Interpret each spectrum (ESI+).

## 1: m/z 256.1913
55.0181,18(C3H3O+) 67.0543,21(C5H7+)
69.0698,34(C5H9+) 70.0650,42(C4H8N+)
79.0542,23(C6H7+) 81.0700,20(C6H9+)
82.0652,32(C5H8N+) 84.0807,32(C5H10N+)
93.0697,24(C7H9+) 94.0651,18(C6H8N+)
95.0494,21(C6H7O+) 95.0857,23(C7H11+)
95.9772,19 96.0806,32(C6H10N+)
105.0334,78(C7H5O+) 106.0369,57
110.0964,26(C7H12N+) 210.0984,92
220.1696,164(C14H22NO+ (2 H2O lost)) 238.1053,30
238.1801,211(C14H24NO2+ (H2O lost)) 256.1905,999(C14H26NO3+ precursor)
Result: Tentative composition C14H26NO3+. It comes off at 3.5 min.

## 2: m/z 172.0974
55.0545,129(C4H7+) 67.0545,61(C5H7+)
70.0289,44(C3H4NO+) 71.9294,71
72.0444,81(C3H6NO+) 83.0857,57(C6H11+ (C2H3NO3 lost))
84.0442,47(C4H6NO+ (C4H8O2 lost)) 84.0809,58(C5H10N+ (C3H4O3 lost))
89.0707,68 89.9400,132
98.0966,204(C6H12N+ (C2H2O3 lost)) 107.9502,111
109.1013,47 112.0759,75(C6H10NO+ (C2H4O2 lost))
125.9611,101 126.0915,999(C7H12NO+ (CH2O2 lost))
130.0867,51(C6H12NO2+ (C2H2O lost)) 130.9665,135
148.9772,417 149.9409,91
154.0862,521(C8H12NO2+ (H2O lost)) 172.0962,266(C8H14NO3+ precursor)
Result: C8H14NO3+; most likely C8H13NO3 as [M+H]+. No structure assigned. It comes off at 3.4 min.

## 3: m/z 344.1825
51.0323,38 70.0288,52(C3H4NO+)
70.0652,999(C4H8N+) 72.0810,80(C4H10N+)
84.0807,215(C5H10N+) 86.0965,215(C5H12N+)
96.0715,56 110.0717,69(C5H8N3+)
116.0707,162(C5H10NO2+) 120.0809,69(C8H10N+)
123.0025,55 129.1022,56(C6H13N2O+)
185.0923,233(C8H13N2O3+) 188.1698,45
211.0734,51 213.0872,167(C9H13N2O4+)
215.1376,58 229.1535,116(C11H21N2O3+)
298.1430,62 344.1835,106(C15H26N3O6+ precursor)
Result: Tentatively Asp-Pro-Ile, CCC(C)C(NC(=O)C1CCCN1C(=O)C(N)CC(=O)O)C(=O)O or a related isomer (C15H25N3O6, [M+H]+). It comes off at 3.4 min.
Possible structures for C15H25N3O6 [M+H]+ (probability): Asp-Pro-Ile, CCC(C)C(NC(=O)C1CCCN1C(=O)C(N)CC(=O)O)C(=O)O (0.25); Asp-Pro-Leu, CC(C)CC(NC(=O)C1CCCN1C(=O)C(N)CC(=O)O)C(=O)O (0.05); Asp-Ile-Pro, CCC(C)C(NC(=O)C(N)CC(=O)O)C(=O)N1CCCC1C(=O)O (0.04); Pro-Asp-Ile, CCC(C)C(NC(=O)C(CC(=O)O)NC(=O)C1CCCN1)C(=O)O (0.03); none of these (0.63)

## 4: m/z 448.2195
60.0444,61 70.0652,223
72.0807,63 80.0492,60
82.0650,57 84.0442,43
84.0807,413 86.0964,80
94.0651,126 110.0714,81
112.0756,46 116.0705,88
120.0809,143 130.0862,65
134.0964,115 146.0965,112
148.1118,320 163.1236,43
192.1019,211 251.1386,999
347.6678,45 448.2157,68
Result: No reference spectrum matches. Formula: undetermined. By mass alone: 148.1118 C10H14N+, 146.0965 C10H12N+, 134.0964 C9H12N+, 120.0809 C8H10N+, 116.0705 C5H10NO2+, 94.0651 C6H8N+, 86.0964 C5H12N+, 84.0807 C5H10N+, 82.0650 C5H8N+, 80.0492 C5H6N+, 72.0807 C4H10N+, 70.0652 C4H8N+, 60.0444 C2H6NO+. It comes off at 3.4 min.

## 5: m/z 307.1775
60.0557,64 70.0651,565(C4H8N+)
72.0556,242 73.0633,34
84.0807,284(C5H10N+) 86.0963,85(C5H12N+)
91.0542,41(C7H7+) 105.0696,43(C8H9+)
112.0868,213(C5H10N3+) 117.0698,88(C9H9+)
128.0616,55 130.0864,55(C6H12NO2+)
131.0850,59(C10H11+) 136.1121,119(C9H14N+)
143.0853,124(C11H11+) 145.1011,32(C11H13+)
159.0914,32(C10H11N2+) 160.1121,163(C11H14N+)
185.1075,34(C12H13N2+) 189.0910,67(C12H13O2+)
290.1509,37(C15H20N3O3+ (NH3 lost)) 307.1753,999(C15H23N4O3+ precursor)
Result: C15H23N4O3+; most likely C15H22N4O3 as [M+H]+. No structure assigned. This scan alone may not settle the call. It comes off at 3.5 min.

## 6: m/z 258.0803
61.0108,267(C2H5S+) 70.0652,232(C4H8N+)
77.0056,32 84.0811,41(C5H10N+)
85.0105,38 85.0284,45(C4H5O2+)
87.0262,432(C4H7S+) 98.0962,58(C6H12N+)
105.0368,49(C4H9OS+) 113.0709,120
126.0551,305(C6H8NO2+) 133.0317,999(C5H9O2S+)
141.0653,49 163.1222,32
164.0705,80(C9H10NO2+ (C2H6O2S lost)) 186.8902,30
215.1396,42 258.0790,699(C11H16NO4S+ precursor)
Result: Tentative composition C11H16NO4S+. It comes off at 3.4 min.
Possible structures for C11H15NO4S [M+H]+ (probability): CSCCC(C(=O)O)n1ccc(=O)c(O)c1C (0.35); CSCCC(C(=O)O)n1c(C)cc(O)cc1=O (0.12); none of these (0.53)

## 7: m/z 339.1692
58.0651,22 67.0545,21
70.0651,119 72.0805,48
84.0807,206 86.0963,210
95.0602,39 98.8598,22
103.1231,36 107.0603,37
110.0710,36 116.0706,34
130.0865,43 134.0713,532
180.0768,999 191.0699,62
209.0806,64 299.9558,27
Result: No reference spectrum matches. Formula: undetermined. By mass alone: 86.0963 C5H12N+, 84.0807 C5H10N+, 70.0651 C4H8N+. It comes off at 3.5 min.

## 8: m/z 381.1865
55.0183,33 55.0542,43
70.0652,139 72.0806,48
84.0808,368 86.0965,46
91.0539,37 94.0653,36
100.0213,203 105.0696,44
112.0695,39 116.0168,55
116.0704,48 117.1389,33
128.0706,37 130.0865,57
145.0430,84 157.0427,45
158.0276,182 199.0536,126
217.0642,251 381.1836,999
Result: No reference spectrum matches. Formula: undetermined. By mass alone: 130.0865 C6H12NO2+, 117.1389 C6H17N2+, 116.0704 C5H10NO2+, 105.0696 C8H9+, 94.0653 C6H8N+, 91.0539 C7H7+, 86.0965 C5H12N+, 84.0808 C5H10N+, 72.0806 C4H10N+, 70.0652 C4H8N+, 55.0542 C4H7+, 55.0183 C3H3O+. It comes off at 3.5 min.

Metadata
Sample origin: Mus musculus
Instrument: Q Exactive
Study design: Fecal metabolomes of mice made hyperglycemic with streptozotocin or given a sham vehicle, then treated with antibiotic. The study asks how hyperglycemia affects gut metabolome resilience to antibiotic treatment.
Method: Q Exactive
Strain: C57BL/6J
Material: feces
Project: Hyperglycemic Gut Antibiotic Resilience
